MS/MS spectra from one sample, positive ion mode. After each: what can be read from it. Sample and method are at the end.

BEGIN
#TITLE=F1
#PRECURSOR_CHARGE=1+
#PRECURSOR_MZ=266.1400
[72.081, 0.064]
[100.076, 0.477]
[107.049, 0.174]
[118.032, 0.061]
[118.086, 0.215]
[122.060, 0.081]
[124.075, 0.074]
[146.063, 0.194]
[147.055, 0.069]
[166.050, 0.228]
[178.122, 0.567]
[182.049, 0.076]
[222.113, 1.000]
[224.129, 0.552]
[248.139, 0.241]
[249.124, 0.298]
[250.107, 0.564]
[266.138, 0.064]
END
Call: Neutral losses: C2H2O to 224.129. Small ions: 122.060 C7H8NO+, 118.086 C5H12NO2+, 107.049 C7H7O+, 100.076 C5H10NO+, 72.081 C4H10N+. Retention 2.9 min.

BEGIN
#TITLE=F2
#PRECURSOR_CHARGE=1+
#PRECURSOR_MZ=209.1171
[67.054, 0.103] C5H7+
[79.054, 0.105] C6H7+
[93.070, 0.115] C7H9+
[105.070, 0.049] C8H9+
[107.086, 0.162] C8H11+
[119.085, 0.096] C9H11+ (C3H6O3 lost)
[121.101, 0.414] C9H13+ (C3H4O3 lost)
[129.070, 0.053] C10H9+ (C2H8O3 lost)
[131.086, 0.488] C10H11+ (C2H6O3 lost)
[135.117, 0.394] C10H15+ (C2H2O3 lost)
[145.101, 0.661] C11H13+ (CH2O2 + H2O lost)
[147.081, 0.075] C10H11O+ (C2H6O2 lost)
[149.096, 1.000] C10H13O+ (C2H4O2 lost)
[163.112, 0.567] C11H15O+ (CH2O2 lost)
[167.107, 0.223] C10H15O2+ (C2H2O lost)
[173.096, 0.055] C12H13O+ (2 H2O lost)
[191.106, 0.538] C12H15O2+ (H2O lost)
[209.117, 0.439] precursor
END
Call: [M+H-H2O]+ of C12H18O4; a weak lead is 12-hydroxyjasmonic acid, O=C(O)CC1CCC(=O)C1CC=CCCO or something close to it. Retention 2.7 min.
Candidates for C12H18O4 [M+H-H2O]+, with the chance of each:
- 12-hydroxyjasmonic acid, O=C(O)CC1CCC(=O)C1CC=CCCO, p=22%
- 4'-hydroxyjasmonic acid, CC(O)C=CCC1C(=O)CCC1CC(=O)O, p=6%
- other, p=72%

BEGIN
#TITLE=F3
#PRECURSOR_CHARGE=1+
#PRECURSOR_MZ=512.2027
[70.065, 0.186] C4H8N+
[75.039, 0.047]
[84.081, 0.044] C5H10N+
[86.096, 0.091] C5H12N+
[122.060, 0.093] C7H8NO+
[140.071, 0.364] C7H10NO2+
[148.076, 0.289] C9H10NO+
[185.165, 0.078] C10H21N2O+
[187.108, 0.291] C8H15N2O3+
[239.118, 0.085] C15H15N2O+
[287.138, 0.314] C16H19N2O3+
[299.139, 0.207] C17H19N2O3+
[309.123, 0.187] C18H17N2O3+
[327.134, 1.000] C18H19N2O4+
[328.136, 0.069]
[331.181, 0.059] C22H23N2O+
[353.114, 0.241] C19H17N2O5+
[492.529, 0.056]
END
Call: Ion formula probably C26H30N3O8+. Retention 2.9 min.

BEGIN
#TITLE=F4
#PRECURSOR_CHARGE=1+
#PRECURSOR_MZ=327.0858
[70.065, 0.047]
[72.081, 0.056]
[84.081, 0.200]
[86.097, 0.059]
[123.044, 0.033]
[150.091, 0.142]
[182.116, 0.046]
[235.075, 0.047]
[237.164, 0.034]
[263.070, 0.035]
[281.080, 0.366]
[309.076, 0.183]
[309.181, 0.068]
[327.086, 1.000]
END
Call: Formula candidates: C10H19N2O8S+, score 0.13. Neutral losses: H2O to 309.076, CH2O2 to 281.080. Small ions: 150.091 C9H12NO+, 86.097 C5H12N+, 84.081 C5H10N+, 72.081 C4H10N+, 70.065 C4H8N+. Often a marker: 86.097 (leucine or isoleucine immonium), 84.081 (lysine or pipecolate immonium); isomers are possible. Retention 2.7 min.

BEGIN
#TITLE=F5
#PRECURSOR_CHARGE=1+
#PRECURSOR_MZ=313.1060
[149.060, 1.000] C9H9O2+
[150.063, 0.032]
[165.055, 0.111] C9H9O3+
[295.096, 0.072] C18H15O4+ (H2O lost)
[313.107, 0.177] precursor
END
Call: Ion C18H17O5+, likely [M+H]+ of C18H16O5; structure open. Retention 3.0 min.

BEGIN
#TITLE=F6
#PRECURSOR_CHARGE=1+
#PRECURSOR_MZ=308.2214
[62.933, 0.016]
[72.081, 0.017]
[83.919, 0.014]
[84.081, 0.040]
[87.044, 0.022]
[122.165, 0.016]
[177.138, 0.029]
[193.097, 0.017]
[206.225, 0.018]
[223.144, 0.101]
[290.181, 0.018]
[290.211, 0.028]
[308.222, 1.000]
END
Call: Ion formula probably C18H30NO3+. This ion alone may not settle the call. Retention 2.8 min.

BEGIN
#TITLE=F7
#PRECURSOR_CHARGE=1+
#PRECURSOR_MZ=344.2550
[70.065, 0.072] C4H8N+
[72.081, 0.461] C4H10N+
[86.096, 1.000] C5H12N+
[185.165, 0.735] C10H21N2O+
[213.160, 0.169] C11H21N2O2+
[245.186, 0.033]
END
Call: [M+H]+ of C17H33N3O4; a weak lead is Val-Leu-Ile, CCC(C)C(NC(=O)C(CC(C)C)NC(=O)C(N)C(C)C)C(=O)O or something close to it. Class: Polypeptides. Retention 2.8 min.
Candidates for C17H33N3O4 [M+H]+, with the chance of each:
- Val-Ile-Ile, CCC(C)C(NC(=O)C(NC(=O)C(N)C(C)C)C(C)CC)C(=O)O, p=6%
- Val-Ile-Leu, CCC(C)C(NC(=O)C(N)C(C)C)C(=O)NC(CC(C)C)C(=O)O, p=4%
- Val-Leu-Ile, CCC(C)C(NC(=O)C(CC(C)C)NC(=O)C(N)C(C)C)C(=O)O, p=3%
- other, p=87%

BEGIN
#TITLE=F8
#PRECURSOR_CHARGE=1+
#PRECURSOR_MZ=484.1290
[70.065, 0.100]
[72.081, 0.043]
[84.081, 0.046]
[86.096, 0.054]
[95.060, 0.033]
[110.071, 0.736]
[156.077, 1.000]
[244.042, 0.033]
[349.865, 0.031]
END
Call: Small ions: 156.077 C6H10N3O2+, 110.071 C5H8N3+, 86.096 C5H12N+, 70.065 C4H8N+. Often a marker: 110.071 (histidine immonium); isomers are possible. Retention 2.8 min.

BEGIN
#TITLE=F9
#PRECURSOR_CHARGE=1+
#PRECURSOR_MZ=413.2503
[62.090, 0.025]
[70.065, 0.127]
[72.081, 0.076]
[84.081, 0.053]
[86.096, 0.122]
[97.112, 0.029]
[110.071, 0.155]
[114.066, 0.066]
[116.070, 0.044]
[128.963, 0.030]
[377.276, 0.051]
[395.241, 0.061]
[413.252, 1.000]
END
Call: Formula candidates: C18H33N6O5+, score 0.85. If right, neutral C18H32N6O5, [M+H]+. If C18H33N6O5+: fragments: 395.241 C18H31N6O4+, 116.070 C5H10NO2+, 114.066 C4H8N3O+, 110.071 C5H8N3+, 86.096 C5H12N+, 84.081 C5H10N+, 72.081 C4H10N+, 70.065 C4H8N+. Retention 2.9 min.

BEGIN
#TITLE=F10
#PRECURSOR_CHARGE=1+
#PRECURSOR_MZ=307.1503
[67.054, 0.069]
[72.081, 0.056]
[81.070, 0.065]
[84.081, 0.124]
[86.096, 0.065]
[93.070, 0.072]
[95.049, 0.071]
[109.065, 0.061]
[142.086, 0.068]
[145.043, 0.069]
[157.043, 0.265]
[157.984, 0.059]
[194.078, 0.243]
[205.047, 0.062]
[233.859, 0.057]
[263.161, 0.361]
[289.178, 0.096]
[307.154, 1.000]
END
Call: Neutral losses: CO2 to 263.161. Small ions: 142.086 C7H12NO2+, 109.065 C7H9O+, 95.049 C6H7O+, 93.070 C7H9+, 86.096 C5H12N+, 84.081 C5H10N+, 81.070 C6H9+, 72.081 C4H10N+, 67.054 C5H7+. Often a marker: 86.096 (leucine or isoleucine immonium), 84.081 (lysine or pipecolate immonium); isomers are possible. Retention 3.0 min.

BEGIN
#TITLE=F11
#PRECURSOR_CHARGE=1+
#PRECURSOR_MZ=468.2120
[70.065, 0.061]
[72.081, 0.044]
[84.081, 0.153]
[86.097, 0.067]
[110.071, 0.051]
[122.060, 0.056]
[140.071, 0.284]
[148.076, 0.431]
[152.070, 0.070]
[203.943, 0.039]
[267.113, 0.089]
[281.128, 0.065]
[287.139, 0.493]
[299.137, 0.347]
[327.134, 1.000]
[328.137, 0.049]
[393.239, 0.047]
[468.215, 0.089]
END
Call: Formula candidates: C25H30N3O6+, score 0.63. If right, neutral C25H29N3O6, [M+H]+. If C25H30N3O6+: peaks explained: 327.134 C18H19N2O4+, 287.139 C16H19N2O3+, 281.128 C17H17N2O2+, 267.113 C16H15N2O2+, 152.070 C8H10NO2+, 148.076 C9H10NO+, 140.071 C7H10NO2+, 122.060 C7H8NO+, 110.071 C5H8N3+, 86.097 C5H12N+, 84.081 C5H10N+, 72.081 C4H10N+, 70.065 C4H8N+. Retention 2.9 min.

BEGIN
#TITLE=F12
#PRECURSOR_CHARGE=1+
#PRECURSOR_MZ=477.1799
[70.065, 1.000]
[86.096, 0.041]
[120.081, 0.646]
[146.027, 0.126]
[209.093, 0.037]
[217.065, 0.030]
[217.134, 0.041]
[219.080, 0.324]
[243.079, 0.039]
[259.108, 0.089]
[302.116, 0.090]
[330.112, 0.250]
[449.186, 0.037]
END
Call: Formula candidates: C22H29N4O6S+, score 0.14. Small ions: 120.081 C8H10N+, 70.065 C4H8N+. Often a marker: 120.081 (phenylalanine immonium), 70.065 (proline immonium); isomers are possible. Retention 3.0 min.

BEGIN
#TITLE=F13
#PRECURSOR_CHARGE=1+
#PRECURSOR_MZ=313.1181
[123.044, 0.037]
[126.055, 1.000] C6H8NO2+
[130.065, 0.063] C9H8N+
[136.039, 0.055] C7H6NO2+
[138.055, 0.134] C7H8NO2+
[144.081, 0.053] C10H10N+
[146.060, 0.234] C9H8NO+
[170.060, 0.088] C11H8NO+
[182.045, 0.032]
[184.060, 0.339] C8H10NO4+
[188.071, 0.355] C11H10NO2+
[295.095, 0.042]
[313.118, 0.661] precursor
END
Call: Tentatively Calipyridone C, Cc1cc(O)cc(=O)n1C(Cc1c[nH]c2ccccc12)C(=O)O (C17H16N2O4, [M+H]+). Retention 2.7 min.
Candidates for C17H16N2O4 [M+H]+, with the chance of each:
- Calipyridone C, Cc1cc(O)cc(=O)n1C(Cc1c[nH]c2ccccc12)C(=O)O, p=52%
- other, p=48%

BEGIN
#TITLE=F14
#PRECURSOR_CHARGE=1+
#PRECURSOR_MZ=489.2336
[70.065, 0.819] C4H8N+
[72.081, 0.380] C4H10N+
[84.081, 0.258] C5H10N+
[86.096, 0.127] C5H12N+
[112.087, 0.065] C5H10N3+
[113.071, 0.283] C5H9N2O+
[114.103, 0.146] C5H12N3+
[116.070, 0.080] C5H10NO2+
[120.080, 0.071] C8H10N+
[124.846, 0.072]
[131.129, 0.084] C5H15N4+
[255.102, 0.244] C16H15O3+
[295.096, 0.107] C18H15O4+
[297.112, 0.117] C18H17O4+
[370.000, 0.062]
[472.011, 0.073]
[477.312, 0.070]
[489.233, 1.000] precursor
END
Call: Ion C24H33N4O7+, likely [M+H]+ of C24H32N4O7; structure open. This scan alone may not settle the call. Retention 2.8 min.

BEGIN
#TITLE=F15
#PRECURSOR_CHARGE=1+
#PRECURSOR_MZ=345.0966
[70.065, 0.043]
[84.081, 0.071]
[86.096, 0.097]
[123.044, 0.187] C7H7O2+
[140.071, 0.089]
[150.091, 0.033]
[163.039, 0.111] C9H7O3+
[165.054, 0.039]
[172.040, 0.073]
[204.066, 0.297]
[235.076, 0.038]
[263.070, 0.082] C17H11O3+ (CH6O4 lost)
[281.080, 0.300] C17H13O4+ (CH2O2 + H2O lost)
[291.065, 0.045] C18H11O4+ (3 H2O lost)
[309.075, 0.343] C18H13O5+ (2 H2O lost)
[309.181, 0.041]
[327.086, 1.000] C18H15O6+ (H2O lost)
[345.101, 0.038]
END
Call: Ion C18H17O7+, likely [M+H]+ of C18H16O7; structure open. This scan alone may not settle the call. Retention 2.7 min.

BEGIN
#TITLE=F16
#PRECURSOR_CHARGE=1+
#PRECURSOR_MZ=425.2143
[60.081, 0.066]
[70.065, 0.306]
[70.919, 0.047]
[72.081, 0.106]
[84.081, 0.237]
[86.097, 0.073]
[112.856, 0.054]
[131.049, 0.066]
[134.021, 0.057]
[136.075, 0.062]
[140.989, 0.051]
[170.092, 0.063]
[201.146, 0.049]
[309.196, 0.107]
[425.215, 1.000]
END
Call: Small ions: 170.092 C7H12N3O2+, 136.075 C8H10NO+, 86.097 C5H12N+, 84.081 C5H10N+, 72.081 C4H10N+, 70.065 C4H8N+, 60.081 C3H10N+. Often a marker: 136.075 (tyrosine immonium), 86.097 (leucine or isoleucine immonium), 84.081 (lysine or pipecolate immonium); isomers are possible. Retention 2.9 min.

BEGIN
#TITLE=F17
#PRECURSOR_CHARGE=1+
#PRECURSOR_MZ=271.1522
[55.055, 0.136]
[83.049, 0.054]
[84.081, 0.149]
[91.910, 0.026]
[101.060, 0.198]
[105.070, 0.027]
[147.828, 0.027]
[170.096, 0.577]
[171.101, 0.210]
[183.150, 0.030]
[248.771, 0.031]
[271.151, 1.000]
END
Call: Ion C17H20NO2+, likely [M]+ of C17H20NO2; structure open. The selected precursor is its M+1 isotope peak. Retention 2.8 min.

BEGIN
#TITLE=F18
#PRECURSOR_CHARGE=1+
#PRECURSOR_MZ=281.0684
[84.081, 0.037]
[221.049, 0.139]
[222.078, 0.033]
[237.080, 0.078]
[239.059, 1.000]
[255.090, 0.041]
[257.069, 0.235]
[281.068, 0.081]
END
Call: Formula candidates: C13H14ClN2O3+, score 0.25. Neutral losses: C2H2O to 239.059. Retention 2.8 min.

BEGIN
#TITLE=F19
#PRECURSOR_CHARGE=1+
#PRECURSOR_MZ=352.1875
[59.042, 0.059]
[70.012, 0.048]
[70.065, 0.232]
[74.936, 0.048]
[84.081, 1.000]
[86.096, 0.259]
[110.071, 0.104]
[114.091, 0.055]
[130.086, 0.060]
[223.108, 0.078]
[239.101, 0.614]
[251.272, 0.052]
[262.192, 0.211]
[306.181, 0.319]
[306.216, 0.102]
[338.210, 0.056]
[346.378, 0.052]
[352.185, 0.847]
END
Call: Small ions: 130.086 C6H12NO2+, 110.071 C5H8N3+, 86.096 C5H12N+, 84.081 C5H10N+, 70.065 C4H8N+. Often a marker: 86.096 (leucine or isoleucine immonium), 84.081 (lysine or pipecolate immonium), 70.065 (proline immonium); isomers are possible. Retention 2.8 min.

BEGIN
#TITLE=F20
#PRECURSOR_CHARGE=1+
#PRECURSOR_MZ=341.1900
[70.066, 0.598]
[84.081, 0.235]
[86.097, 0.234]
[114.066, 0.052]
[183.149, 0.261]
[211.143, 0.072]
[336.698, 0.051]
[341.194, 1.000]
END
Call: Small ions: 114.066 C4H8N3O+, 86.097 C5H12N+, 84.081 C5H10N+, 70.066 C4H8N+. Often a marker: 86.097 (leucine or isoleucine immonium), 84.081 (lysine or pipecolate immonium), 70.066 (proline immonium); isomers are possible. Retention 2.8 min.

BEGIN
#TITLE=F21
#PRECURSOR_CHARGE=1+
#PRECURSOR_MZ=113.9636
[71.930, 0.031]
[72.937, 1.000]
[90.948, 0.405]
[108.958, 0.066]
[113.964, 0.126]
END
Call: Probably not a sample metabolite as such: iron adduct ion, FeC2H4NO+. Retention 2.8 min.

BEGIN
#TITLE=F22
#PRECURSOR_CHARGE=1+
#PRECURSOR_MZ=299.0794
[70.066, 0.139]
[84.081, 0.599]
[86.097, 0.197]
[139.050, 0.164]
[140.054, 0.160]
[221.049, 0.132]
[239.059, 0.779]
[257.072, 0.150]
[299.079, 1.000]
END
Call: Neutral losses: C2H4O2 to 239.059. Small ions: 139.050 C6H7N2O2+, 86.097 C5H12N+, 84.081 C5H10N+, 70.066 C4H8N+. Often a marker: 86.097 (leucine or isoleucine immonium), 84.081 (lysine or pipecolate immonium), 70.066 (proline immonium); isomers are possible. Retention 2.8 min.

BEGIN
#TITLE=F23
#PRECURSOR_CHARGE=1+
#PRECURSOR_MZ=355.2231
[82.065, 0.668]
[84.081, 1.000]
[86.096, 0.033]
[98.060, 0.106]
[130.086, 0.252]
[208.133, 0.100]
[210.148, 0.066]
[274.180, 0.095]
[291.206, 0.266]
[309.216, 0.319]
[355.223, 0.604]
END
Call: Small ions: 130.086 C6H12NO2+, 98.060 C5H8NO+, 84.081 C5H10N+, 82.065 C5H8N+. Often a marker: 84.081 (lysine or pipecolate immonium); isomers are possible. Retention 2.9 min.

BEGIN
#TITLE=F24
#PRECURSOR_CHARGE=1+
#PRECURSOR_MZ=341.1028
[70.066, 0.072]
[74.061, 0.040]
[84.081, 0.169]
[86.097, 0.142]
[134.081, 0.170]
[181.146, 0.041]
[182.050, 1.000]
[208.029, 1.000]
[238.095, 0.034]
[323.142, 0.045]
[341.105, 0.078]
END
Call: Small ions: 134.081 C5H12NO3+, 86.097 C5H12N+, 84.081 C5H10N+, 70.066 C4H8N+. Often a marker: 84.081 (lysine or pipecolate immonium); isomers are possible. Retention 2.9 min.

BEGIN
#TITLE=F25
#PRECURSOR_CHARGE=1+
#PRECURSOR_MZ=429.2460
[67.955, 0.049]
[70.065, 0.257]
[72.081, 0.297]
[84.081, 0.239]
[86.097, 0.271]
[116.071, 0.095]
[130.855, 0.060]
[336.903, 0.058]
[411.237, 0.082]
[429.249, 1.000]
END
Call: Neutral losses: H2O to 411.237. Small ions: 116.071 C5H10NO2+, 86.097 C5H12N+, 84.081 C5H10N+, 72.081 C4H10N+, 70.065 C4H8N+. Often a marker: 86.097 (leucine or isoleucine immonium), 84.081 (lysine or pipecolate immonium), 70.065 (proline immonium); isomers are possible. Retention 3.0 min.

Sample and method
Organism: Mus musculus
Mass spectrometer: Q Exactive
Preparation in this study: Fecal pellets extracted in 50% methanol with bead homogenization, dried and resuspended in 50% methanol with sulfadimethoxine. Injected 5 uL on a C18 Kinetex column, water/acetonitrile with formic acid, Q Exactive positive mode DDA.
Strain: C57BL/6N
Setting: chronic disruption of rhythms
Latitude and longitude as deposited: 40.10 N, 107.25 W
Social defeat: SHC
Treatment: vehicle (borate-buffered saline)
Method: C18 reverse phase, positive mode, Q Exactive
Time: day -1
Material: feces
Project: ONR Primary - Stool
